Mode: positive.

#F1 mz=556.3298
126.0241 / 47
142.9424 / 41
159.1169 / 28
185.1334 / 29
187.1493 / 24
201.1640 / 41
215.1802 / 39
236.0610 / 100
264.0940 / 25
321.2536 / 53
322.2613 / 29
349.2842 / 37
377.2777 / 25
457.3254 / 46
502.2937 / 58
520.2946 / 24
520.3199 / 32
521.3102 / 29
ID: Ion C29H50NO7S+, likely [M+H]+ of C29H49NO7S; structure open. Class: Steroids and steroid derivatives. A better scan would help confirm this. Estimated probability 0.76. tR 5.0 min.
Structure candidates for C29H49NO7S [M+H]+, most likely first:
CC(C(=O)CCC(C)C1CCC2C3C(O)CC4CC(O)CCC4(C)C3CCC12C)C(=O)NCCS(=O)(=O)O (in silico): 0.18
other: 0.82
Annotated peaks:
159.1169 C12H15+
185.1334 C14H17+
187.1493 C14H19+
201.1640 C15H21+
215.1802 C16H23+
236.0610 C8H14NO5S+
322.2613 C16H36NO5+
502.2937 C26H46O7S+•

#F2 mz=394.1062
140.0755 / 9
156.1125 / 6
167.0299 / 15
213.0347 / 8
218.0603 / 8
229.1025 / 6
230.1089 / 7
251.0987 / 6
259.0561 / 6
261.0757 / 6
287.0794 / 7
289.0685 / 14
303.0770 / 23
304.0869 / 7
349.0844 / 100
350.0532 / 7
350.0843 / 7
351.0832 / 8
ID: Ion formula probably C17H20N3O6S+. Estimated probability 0.59. tR 3.4 min.
Annotated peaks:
156.1125 C7H14N3O+
167.0299 C3H7N2O6+
259.0561 C13H11N2O2S+
261.0757 C14H13O5+
289.0685 C13H11N3O5+•
303.0770 C12H17NO6S+•
349.0844 C16H17N2O5S+ loss of CH3NO

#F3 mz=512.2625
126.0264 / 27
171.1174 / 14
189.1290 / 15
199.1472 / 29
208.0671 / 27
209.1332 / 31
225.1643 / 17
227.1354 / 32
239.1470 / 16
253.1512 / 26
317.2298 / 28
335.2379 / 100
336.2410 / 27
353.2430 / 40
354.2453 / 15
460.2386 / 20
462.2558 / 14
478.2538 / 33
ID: Ion formula probably C26H42NO7S+. A better scan would help confirm this. Estimated probability 0.79. tR 4.0 min.
Annotated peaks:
171.1174 C13H15+
189.1290 C13H17O+
199.1472 C15H19+
209.1332 C16H17+
225.1643 C17H21+
239.1470 C14H23OS+
317.2298 C21H33S+
335.2379 C24H31O+
460.2386 C22H38NO7S+ loss of C4H4
462.2558 C22H40NO7S+ loss of C4H2

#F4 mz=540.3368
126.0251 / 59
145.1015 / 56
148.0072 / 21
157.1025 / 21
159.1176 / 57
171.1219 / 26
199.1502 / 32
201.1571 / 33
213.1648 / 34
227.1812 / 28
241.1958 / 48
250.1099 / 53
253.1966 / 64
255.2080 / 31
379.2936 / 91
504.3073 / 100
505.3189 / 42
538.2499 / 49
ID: Ion formula C29H50NO6S+; adduct and structure open. Class: Steroids and steroid derivatives. Estimated probability 0.99. tR 4.9 min.
Structure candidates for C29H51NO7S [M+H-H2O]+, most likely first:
CC(CCCC(C)C1CCC2C3C(O)CC4CC(O)CCC4(C)C3CC(O)C12C)C(=O)NCCS(=O)(=O)O: 0.26
other: 0.74
Annotated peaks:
145.1015 C11H13+
148.0072 C4H6NO3S+
157.1025 C12H13+
159.1176 C12H15+
171.1219 C10H19S+
199.1502 C15H19+
213.1648 C16H21+
227.1812 C17H23+
241.1958 C18H25+
253.1966 C19H25+

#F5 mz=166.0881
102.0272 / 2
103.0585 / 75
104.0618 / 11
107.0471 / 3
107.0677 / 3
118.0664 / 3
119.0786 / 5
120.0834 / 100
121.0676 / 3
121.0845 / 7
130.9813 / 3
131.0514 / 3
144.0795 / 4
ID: Precursor loses CH2O2 to 120.0834. Tentative formulas, best first: C6H16NO2S+ (score 0.46, explains 50%). tR 0.4 min.

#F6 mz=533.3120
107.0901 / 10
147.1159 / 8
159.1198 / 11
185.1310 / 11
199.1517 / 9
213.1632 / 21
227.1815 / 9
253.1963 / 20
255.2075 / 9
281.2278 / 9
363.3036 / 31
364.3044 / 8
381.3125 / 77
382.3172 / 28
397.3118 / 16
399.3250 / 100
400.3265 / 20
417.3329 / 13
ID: Ion formula C27H49O8S+; adduct and structure open. A better scan would help confirm this. Some main peaks are unassigned, so the spectrum may be mixed. tR 4.9 min.

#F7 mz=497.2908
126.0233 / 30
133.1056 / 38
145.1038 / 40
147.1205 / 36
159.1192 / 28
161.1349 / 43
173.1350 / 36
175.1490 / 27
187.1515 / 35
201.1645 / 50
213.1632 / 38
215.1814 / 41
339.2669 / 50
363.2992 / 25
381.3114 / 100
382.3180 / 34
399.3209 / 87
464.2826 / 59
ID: Ion formula C27H45O6S+; adduct and structure open. Class: Steroids and steroid derivatives. Estimated probability 0.95. tR 5.0 min.
Annotated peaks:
133.1056 C7H17S+
145.1038 C8H17S+
147.1205 C8H19S+
173.1350 C10H21S+
175.1490 C13H19+
187.1515 C11H23S+
201.1645 C15H21+
213.1632 C16H21+
215.1814 C16H23+
339.2669 C24H35O+

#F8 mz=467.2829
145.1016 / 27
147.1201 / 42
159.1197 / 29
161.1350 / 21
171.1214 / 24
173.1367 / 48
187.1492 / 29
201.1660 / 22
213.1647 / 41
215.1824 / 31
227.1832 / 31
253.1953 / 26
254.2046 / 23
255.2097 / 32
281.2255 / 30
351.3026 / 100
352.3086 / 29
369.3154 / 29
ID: Ion C26H43O5S+, likely [M+H-2H2O]+ of C26H46O7S; structure open. Estimated probability 0.79. tR 5.1 min.
Annotated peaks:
145.1016 C11H13+
147.1201 C8H19S+
159.1197 C9H19S+
161.1350 C9H21S+
171.1214 C10H19S+
173.1367 C10H21S+
187.1492 C14H19+
201.1660 C12H25S+
213.1647 C16H21+
215.1824 C13H27S+
227.1832 C14H27S+
253.1953 C19H25+
254.2046 C19H26+•
255.2097 C19H27+
281.2255 C21H29+
369.3154 C26H41O+ loss of H2O4S

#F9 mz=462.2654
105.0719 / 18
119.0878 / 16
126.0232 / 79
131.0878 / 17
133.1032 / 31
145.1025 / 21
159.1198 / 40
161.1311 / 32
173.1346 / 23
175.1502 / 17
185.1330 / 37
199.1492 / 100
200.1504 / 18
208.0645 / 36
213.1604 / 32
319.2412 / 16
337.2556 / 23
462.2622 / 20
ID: Ion formula probably C26H40NO4S+. Estimated probability 0.64. tR 3.9 min.
Annotated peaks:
126.0232 C2H8NO3S+
145.1025 C11H13+
159.1198 C9H19S+
185.1330 C14H17+
199.1492 C15H19+
208.0645 C7H14NO4S+
319.2412 C24H31+

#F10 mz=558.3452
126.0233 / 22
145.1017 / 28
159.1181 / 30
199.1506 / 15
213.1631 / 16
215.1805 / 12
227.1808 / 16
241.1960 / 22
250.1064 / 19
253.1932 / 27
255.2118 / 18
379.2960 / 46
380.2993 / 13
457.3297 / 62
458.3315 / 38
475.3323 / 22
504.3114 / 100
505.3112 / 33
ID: Tentatively CC(CCCC(C)C1CCC2C3C(O)CC4CC(O)CCC4(C)C3CC(O)C12C)C(=O)NCCS(=O)(=O)O or a related isomer (C29H51NO7S, [M+H]+). Class: Steroids and steroid derivatives. Estimated probability 0.51. tR 4.9 min.
Structure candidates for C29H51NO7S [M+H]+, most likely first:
CC(CCCC(C)C1CCC2C3C(O)CC4CC(O)CCC4(C)C3CC(O)C12C)C(=O)NCCS(=O)(=O)O: 0.39
other: 0.61
Annotated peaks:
126.0233 C2H8NO3S+
145.1017 C11H13+
159.1181 C12H15+
199.1506 C12H23S+
213.1631 C16H21+
215.1805 C16H23+
227.1808 C17H23+
241.1960 C18H25+
250.1064 C13H16NO4+
255.2118 C19H27+
457.3297 C29H45O4+
458.3315 C25H48NO4S+

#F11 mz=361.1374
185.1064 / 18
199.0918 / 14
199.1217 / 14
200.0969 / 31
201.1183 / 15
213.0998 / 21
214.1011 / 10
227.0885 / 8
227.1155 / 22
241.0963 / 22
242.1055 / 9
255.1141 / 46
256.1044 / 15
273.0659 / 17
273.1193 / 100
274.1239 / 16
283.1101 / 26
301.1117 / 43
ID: Ion formula C18H21N2O6+; adduct and structure open. A better scan would help confirm this. tR 3.1 min.

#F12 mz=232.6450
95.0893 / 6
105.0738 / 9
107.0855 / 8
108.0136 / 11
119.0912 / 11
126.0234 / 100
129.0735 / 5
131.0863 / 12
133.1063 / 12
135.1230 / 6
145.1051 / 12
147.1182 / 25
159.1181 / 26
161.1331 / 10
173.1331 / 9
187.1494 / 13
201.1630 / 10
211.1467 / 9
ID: No annotation. tR 4.6 min.

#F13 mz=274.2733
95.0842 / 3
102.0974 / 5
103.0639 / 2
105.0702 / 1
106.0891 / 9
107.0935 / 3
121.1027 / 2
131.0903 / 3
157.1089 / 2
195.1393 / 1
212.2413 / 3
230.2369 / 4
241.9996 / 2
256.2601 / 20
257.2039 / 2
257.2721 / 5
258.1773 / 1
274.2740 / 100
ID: Ion formula probably C16H36NO2+. tR 4.7 min.

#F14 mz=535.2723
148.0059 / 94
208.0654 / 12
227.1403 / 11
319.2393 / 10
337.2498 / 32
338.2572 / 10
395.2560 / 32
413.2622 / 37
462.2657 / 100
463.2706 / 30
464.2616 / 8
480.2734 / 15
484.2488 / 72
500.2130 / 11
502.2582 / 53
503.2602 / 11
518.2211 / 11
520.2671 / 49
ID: Ion formula probably C27H44NaO7S+. Another ion of the same compound would help confirm this. tR 4.3 min.

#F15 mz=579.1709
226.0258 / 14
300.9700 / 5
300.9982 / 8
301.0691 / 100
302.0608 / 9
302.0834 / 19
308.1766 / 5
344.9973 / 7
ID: Ion formula probably C27H31O14+. Estimated probability 0.84. tR 2.5 min.
Structure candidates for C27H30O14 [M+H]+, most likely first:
COc1cc(O)c2c(=O)c(OC3OCC(O)C(O)C3OC3OC(C)C(O)C(O)C3O)c(-c3ccc(O)cc3)oc2c1: 0.16
COc1cc(O)c2c(=O)c(OC3OC(CO)C(O)C3OC3OC(C)C(O)C(O)C3O)c(-c3ccc(O)cc3)oc2c1: 0.12
COc1cc(-c2cc(=O)c3c(O)cc(OC4OC(C)C(O)C(O)C4OC4OCC(O)C(O)C4O)cc3o2)ccc1O: 0.09
other: 0.63
Annotated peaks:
300.9700 C6H5O14+
301.0691 C16H13O6+

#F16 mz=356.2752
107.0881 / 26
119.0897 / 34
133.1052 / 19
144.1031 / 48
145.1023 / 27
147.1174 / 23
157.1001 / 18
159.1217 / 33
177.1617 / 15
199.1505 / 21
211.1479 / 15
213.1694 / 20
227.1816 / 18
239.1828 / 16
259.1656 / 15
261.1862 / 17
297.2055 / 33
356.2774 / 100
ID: Low-mass fragments fit 147.1174 C11H15+, 145.1023 C11H13+, 144.1031 C7H14NO2+. tR 5.0 min.

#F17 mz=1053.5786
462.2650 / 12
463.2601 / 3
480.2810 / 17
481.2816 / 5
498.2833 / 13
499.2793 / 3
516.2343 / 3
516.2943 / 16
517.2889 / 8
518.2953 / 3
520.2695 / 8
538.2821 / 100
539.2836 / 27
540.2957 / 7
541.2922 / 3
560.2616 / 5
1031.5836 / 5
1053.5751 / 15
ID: Ion formula C52H90N2NaO14S2+; adduct and structure open. Some main peaks are unassigned, so the spectrum may be mixed. tR 4.3 min.

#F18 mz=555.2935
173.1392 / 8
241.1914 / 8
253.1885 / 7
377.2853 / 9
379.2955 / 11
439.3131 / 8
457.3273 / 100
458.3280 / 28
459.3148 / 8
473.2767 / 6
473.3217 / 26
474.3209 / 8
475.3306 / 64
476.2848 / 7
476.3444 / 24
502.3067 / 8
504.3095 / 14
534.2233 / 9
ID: Ion C27H48NaO8S+, likely [M+Na]+ of C27H48O8S; structure open. Class: Steroids and steroid derivatives. Estimated probability 0.79. tR 4.9 min.
Annotated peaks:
457.3273 C27H46NaO4+ loss of H2O4S
473.3217 C27H46NaO5+ loss of H2O3S
475.3306 C25H47O8+ loss of C2HNaS

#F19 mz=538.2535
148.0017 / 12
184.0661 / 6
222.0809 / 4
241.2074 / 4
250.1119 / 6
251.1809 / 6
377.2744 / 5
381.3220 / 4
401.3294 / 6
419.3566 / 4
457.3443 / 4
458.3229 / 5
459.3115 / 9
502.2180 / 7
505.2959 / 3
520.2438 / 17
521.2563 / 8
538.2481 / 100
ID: Precursor loses H2O to 520.2438. tR 4.8 min.

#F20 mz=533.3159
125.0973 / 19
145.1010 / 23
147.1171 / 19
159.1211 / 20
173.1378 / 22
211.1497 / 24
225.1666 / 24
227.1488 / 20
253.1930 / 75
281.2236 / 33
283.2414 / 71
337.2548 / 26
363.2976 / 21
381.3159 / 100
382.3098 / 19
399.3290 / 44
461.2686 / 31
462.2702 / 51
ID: Ion formula probably C27H49O8S+. tR 4.5 min.

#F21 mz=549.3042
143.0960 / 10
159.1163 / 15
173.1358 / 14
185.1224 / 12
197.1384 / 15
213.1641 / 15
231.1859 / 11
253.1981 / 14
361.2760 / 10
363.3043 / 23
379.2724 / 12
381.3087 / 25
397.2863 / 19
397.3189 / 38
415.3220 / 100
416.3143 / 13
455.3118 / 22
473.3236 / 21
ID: Ion formula C27H49O9S+; adduct and structure open. A better scan would help confirm this. tR 4.5 min.

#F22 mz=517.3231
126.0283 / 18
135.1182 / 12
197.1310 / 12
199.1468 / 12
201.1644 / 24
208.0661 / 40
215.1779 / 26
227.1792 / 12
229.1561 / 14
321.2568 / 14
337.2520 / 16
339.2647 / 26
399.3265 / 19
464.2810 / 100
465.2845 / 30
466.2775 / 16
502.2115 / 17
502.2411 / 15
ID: Low-mass fragments fit 135.1182 C10H15+. tR 4.8 min.

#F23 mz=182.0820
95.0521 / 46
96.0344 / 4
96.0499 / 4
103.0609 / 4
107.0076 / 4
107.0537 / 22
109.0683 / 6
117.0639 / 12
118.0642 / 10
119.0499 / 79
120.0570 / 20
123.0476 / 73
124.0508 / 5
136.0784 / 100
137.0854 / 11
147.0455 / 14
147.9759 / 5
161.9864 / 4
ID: Ion formula probably C9H12NO3+. A better scan would help confirm this. tR 0.4 min.

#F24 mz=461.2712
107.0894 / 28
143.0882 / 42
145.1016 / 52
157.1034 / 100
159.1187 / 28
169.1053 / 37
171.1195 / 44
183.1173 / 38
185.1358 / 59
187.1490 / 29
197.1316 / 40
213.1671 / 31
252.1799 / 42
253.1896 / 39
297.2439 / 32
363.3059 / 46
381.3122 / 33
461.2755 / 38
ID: Low-mass fragments fit 145.1016 C11H13+. tR 4.5 min.

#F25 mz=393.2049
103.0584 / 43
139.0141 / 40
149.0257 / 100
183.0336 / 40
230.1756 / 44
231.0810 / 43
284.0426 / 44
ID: Ion formula probably C16H34NaO9+. Another ion of the same compound would help confirm this. tR 2.8 min.

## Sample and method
Source given for the study: animalia
Instrument: maXis
Preparation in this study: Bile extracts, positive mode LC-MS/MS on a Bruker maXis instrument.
Method: positive mode LC-MS/MS, maXis
Material: bile
Data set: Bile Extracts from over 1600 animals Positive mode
